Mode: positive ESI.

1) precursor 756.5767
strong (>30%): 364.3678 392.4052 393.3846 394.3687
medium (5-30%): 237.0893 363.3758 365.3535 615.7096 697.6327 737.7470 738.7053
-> The ion is C43H81NO7P+. The selected precursor is its M+2 isotope peak. Observed at 59.4 min.

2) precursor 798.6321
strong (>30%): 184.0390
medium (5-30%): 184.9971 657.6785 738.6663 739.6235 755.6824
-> Ion formula probably C46H89NO7P+. This scan alone may not settle the call. Observed at 59.4 min.
Assigned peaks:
  m/z 184.0390 C11H6NO2+

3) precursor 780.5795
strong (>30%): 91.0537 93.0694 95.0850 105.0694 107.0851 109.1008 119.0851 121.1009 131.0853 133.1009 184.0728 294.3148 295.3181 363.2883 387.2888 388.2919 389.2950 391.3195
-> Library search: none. Formula: undetermined. By mass alone: 133.1009 C10H13+, 131.0853 C10H11+, 121.1009 C9H13+, 119.0851 C9H11+, 109.1008 C8H13+, 107.0851 C8H11+, 105.0694 C8H9+, 95.0850 C7H11+, 93.0694 C7H9+, 91.0537 C7H7+. Often a marker: 91.0537 (benzyl or tropylium); isomers are possible. Observed at 59.5 min.

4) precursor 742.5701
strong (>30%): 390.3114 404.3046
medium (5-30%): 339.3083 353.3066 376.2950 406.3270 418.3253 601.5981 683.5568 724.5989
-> Ion formula probably C42H81NO7P+. Class: Glycerophospholipids. Observed at 59.5 min.
Assigned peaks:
  m/z 353.3066 C25H39N+•
  m/z 390.3114 C21H45NO3P+

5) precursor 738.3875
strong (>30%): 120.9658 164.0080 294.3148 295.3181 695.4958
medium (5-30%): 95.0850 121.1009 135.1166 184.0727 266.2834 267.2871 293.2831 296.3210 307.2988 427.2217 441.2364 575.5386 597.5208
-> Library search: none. Formula: undetermined. By mass alone: 135.1166 C10H15+, 121.1009 C9H13+, 95.0850 C7H11+. Observed at 59.6 min.

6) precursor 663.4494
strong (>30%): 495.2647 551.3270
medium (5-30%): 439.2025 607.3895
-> [M+H]+ of C42H63O4P; probably Tris(2,4-di-tert-butylphenyl)phosphate, CC(C)(C)c1ccc(OP(=O)(Oc2ccc(C(C)(C)C)cc2C(C)(C)C)Oc2ccc(C(C)(C)C)cc2C(C)(C)C)c(C(C)(C)C)c1 or a near isomer. Class: Organic phosphoric acids and derivatives. Observed at 59.8 min.
Assigned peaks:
  m/z 439.2025 C26H32O4P+
  m/z 495.2647 C30H40O4P+
  m/z 551.3270 C34H48O4P+
  m/z 607.3895 C38H56O4P+
Structure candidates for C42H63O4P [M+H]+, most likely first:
  Tris(2,4-di-tert-butylphenyl)phosphate, CC(C)(C)c1ccc(OP(=O)(Oc2ccc(C(C)(C)C)cc2C(C)(C)C)Oc2ccc(C(C)(C)C)cc2C(C)(C)C)c(C(C)(C)C)c1 40%
  tris(3,5-ditert-butylphenyl) phosphate, CC(C)(C)c1cc(OP(=O)(Oc2cc(C(C)(C)C)cc(C(C)(C)C)c2)Oc2cc(C(C)(C)C)cc(C(C)(C)C)c2)cc(C(C)(C)C)c1 4%
  other 56%

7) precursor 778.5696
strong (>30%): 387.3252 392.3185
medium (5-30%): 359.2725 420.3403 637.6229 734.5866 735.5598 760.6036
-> Ion formula probably C45H81NO7P+. Observed at 59.8 min.
Assigned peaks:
  m/z 359.2725 C27H35+
  m/z 387.3252 C26H43O2+

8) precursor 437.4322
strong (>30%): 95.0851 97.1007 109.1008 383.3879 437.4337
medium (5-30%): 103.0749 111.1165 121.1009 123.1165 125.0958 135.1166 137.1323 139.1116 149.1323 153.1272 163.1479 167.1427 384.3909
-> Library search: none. Formula candidates: C29H57O2+ 0.90. Under C29H57O2+: assigned ions: 383.3879 C25H51O2+, 167.1427 C11H19O+, 163.1479 C12H19+, 153.1272 C10H17O+, 149.1323 C11H17+, 139.1116 C9H15O+, 137.1323 C10H17+, 135.1166 C10H15+, 125.0958 C8H13O+, 123.1165 C9H15+, 121.1009 C9H13+, 111.1165 C8H15+, 109.1008 C8H13+, 103.0749 C5H11O2+, 97.1007 C7H13+, 95.0851 C7H11+. Observed at 59.9 min.

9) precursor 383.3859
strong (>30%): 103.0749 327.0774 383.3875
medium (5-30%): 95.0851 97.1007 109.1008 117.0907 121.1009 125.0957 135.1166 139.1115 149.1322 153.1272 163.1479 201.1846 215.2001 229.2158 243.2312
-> C25H51O2+; most likely C25H50O2 as [M+H]+. No structure assigned. Class: Fatty Acyls. Observed at 59.9 min.
Assigned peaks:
  m/z 95.0851 C7H11+
  m/z 97.1007 C7H13+
  m/z 103.0749 C5H11O2+
  m/z 109.1008 C8H13+
  m/z 117.0907 C6H13O2+
  m/z 121.1009 C9H13+
  m/z 125.0957 C8H13O+
  m/z 135.1166 C10H15+
  m/z 139.1115 C9H15O+
  m/z 149.1322 C11H17+
  m/z 153.1272 C10H17O+
  m/z 163.1479 C12H19+
  m/z 201.1846 C12H25O2+
  m/z 215.2001 C13H27O2+
  m/z 229.2158 C14H29O2+
  m/z 243.2312 C15H31O2+
  m/z 383.3875 C25H51O2+ precursor
Structure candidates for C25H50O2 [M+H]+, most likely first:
  Methyl tetracosanoate, CCCCCCCCCCCCCCCCCCCCCCCC(=O)OC 38%
  other 62%

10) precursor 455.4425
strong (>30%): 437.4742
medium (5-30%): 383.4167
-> Ion formula probably C29H59O3+. This scan alone may not settle the call. Some main peaks are unassigned, so the spectrum may be mixed. Observed at 59.9 min.

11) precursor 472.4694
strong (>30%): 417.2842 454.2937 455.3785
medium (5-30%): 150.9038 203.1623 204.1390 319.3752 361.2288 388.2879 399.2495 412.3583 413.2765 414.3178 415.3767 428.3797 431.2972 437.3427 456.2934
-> Ion formula probably C29H62NO3+. This scan alone may not settle the call. Some main peaks are unassigned, so the spectrum may be mixed. Observed at 59.9 min.

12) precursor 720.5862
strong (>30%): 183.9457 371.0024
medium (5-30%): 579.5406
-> Ion formula probably C40H83NO7P+. This scan alone may not settle the call. Some main peaks are unassigned, so the spectrum may be mixed. Observed at 59.9 min.

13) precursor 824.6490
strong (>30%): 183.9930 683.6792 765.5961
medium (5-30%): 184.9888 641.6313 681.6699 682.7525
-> Ion formula probably C48H91NO7P+. This scan alone may not settle the call. Observed at 60.0 min.

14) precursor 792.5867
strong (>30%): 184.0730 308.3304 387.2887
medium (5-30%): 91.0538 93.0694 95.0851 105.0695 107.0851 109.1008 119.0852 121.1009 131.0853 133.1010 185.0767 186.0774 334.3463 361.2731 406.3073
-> Ion formula probably C46H83NO7P+. Observed at 60.1 min.
Assigned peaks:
  m/z 91.0538 C7H7+
  m/z 93.0694 C7H9+
  m/z 95.0851 C7H11+
  m/z 105.0695 C8H9+
  m/z 107.0851 C8H11+
  m/z 109.1008 C8H13+
  m/z 119.0852 C9H11+
  m/z 121.1009 C9H13+
  m/z 131.0853 C10H11+
  m/z 133.1010 C10H13+
  m/z 184.0730 C5H15NO4P+
  m/z 308.3304 C21H42N+
  m/z 334.3463 C23H44N+
  m/z 361.2731 C23H37O3+
  m/z 387.2887 C25H39O3+
  m/z 406.3073 C21H45NO4P+

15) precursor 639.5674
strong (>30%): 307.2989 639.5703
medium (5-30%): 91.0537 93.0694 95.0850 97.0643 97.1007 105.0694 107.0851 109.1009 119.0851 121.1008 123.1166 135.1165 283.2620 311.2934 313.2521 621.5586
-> Ion formula probably C43H75O3+. Observed at 60.3 min.
Assigned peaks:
  m/z 91.0537 C7H7+
  m/z 93.0694 C7H9+
  m/z 95.0850 C7H11+
  m/z 97.0643 C6H9O+
  m/z 97.1007 C7H13+
  m/z 105.0694 C8H9+
  m/z 107.0851 C8H11+
  m/z 109.1009 C8H13+
  m/z 119.0851 C9H11+
  m/z 121.1008 C9H13+
  m/z 123.1166 C9H15+
  m/z 135.1165 C10H15+
  m/z 283.2620 C18H35O2+
  m/z 307.2989 C21H39O+
  m/z 311.2934 C20H39O2+
  m/z 313.2521 C22H33O+
  m/z 621.5586 C43H73O2+
  m/z 639.5703 C43H75O3+ precursor

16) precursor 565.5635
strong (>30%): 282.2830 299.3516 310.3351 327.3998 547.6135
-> The ion is C36H73N2O2+. This scan alone may not settle the call. Some main peaks are unassigned, so the spectrum may be mixed. Observed at 60.3 min.

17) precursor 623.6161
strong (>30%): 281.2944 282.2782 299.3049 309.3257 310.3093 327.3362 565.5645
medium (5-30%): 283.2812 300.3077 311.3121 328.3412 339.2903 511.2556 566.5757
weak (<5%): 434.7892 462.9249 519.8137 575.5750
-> Ion formula probably C38H79N4O2+. This scan alone may not settle the call. Observed at 60.3 min.
Assigned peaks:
  m/z 281.2944 C18H37N2+
  m/z 282.2782 C18H36NO+
  m/z 299.3049 C18H39N2O+
  m/z 309.3257 C20H41N2+
  m/z 310.3093 C20H40NO+
  m/z 327.3362 C20H43N2O+
  m/z 565.5645 C36H73N2O2+
Structure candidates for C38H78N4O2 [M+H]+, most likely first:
  CCCCCCCCCCCCCCCC(=O)NCCNCCNCCNC(=O)CCCCCCCCCCCCCCC 27%
  other 73%

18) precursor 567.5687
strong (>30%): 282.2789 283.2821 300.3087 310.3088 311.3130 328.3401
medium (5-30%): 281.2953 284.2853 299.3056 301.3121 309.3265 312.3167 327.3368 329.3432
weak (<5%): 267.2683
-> The ion is C36H73N2O2+. The selected precursor is its M+2 isotope peak. Observed at 60.4 min.

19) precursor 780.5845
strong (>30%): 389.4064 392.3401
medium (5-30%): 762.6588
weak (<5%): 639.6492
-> Ion formula probably C45H83NO7P+. Observed at 60.5 min.

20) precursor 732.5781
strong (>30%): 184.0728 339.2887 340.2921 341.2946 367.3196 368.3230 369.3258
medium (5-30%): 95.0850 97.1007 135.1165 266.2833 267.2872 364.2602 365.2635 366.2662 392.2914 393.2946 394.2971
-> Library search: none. Formula: undetermined. By mass alone: 135.1165 C10H15+, 97.1007 C7H13+, 95.0850 C7H11+. Observed at 60.5 min.

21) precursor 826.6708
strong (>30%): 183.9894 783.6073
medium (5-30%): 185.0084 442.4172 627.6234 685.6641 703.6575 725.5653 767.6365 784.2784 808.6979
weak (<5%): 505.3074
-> Ion formula probably C48H92NO9+. This scan alone may not settle the call. Observed at 60.6 min.

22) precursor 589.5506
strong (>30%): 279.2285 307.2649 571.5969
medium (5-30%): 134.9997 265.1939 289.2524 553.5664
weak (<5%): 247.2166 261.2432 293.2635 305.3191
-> The ion is C39H73O3+. This scan alone may not settle the call. Observed at 60.6 min.

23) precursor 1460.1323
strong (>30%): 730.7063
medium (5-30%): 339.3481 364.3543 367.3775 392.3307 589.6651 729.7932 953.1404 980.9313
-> Ion formula probably C82H161N2O14P2+. This ion alone may not settle the call. Some main peaks are unassigned, so the spectrum may be mixed. Observed at 60.6 min.

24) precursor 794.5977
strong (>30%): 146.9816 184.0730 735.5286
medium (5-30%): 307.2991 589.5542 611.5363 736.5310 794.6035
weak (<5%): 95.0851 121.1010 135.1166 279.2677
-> Tentatively the lipid PC O-36:2 (C44H86NO7P, [M+Na]+). Observed at 60.6 min.
Assigned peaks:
  m/z 95.0851 C7H11+
  m/z 121.1010 C9H13+
  m/z 135.1166 C10H15+
  m/z 146.9816 C2H5NaO4P+
  m/z 279.2677 C19H35O+
  m/z 307.2991 C21H39O+
  m/z 589.5542 C39H73O3+
  m/z 735.5286 C41H77NaO7P+
  m/z 794.6035 C44H86NNaO7P+ precursor

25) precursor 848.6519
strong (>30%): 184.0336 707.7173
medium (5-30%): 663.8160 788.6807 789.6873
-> Ion formula probably C48H91NNaO9+. This scan alone may not settle the call. Observed at 60.7 min.

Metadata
Organism or sample type: Homo sapiens
MS platform: LTQ Orbitrap Velos
Method: lipidomics, positive mode
Material: Calu-3 2B4 cells
Treatment: mock infection
Time: 7 hours
Title: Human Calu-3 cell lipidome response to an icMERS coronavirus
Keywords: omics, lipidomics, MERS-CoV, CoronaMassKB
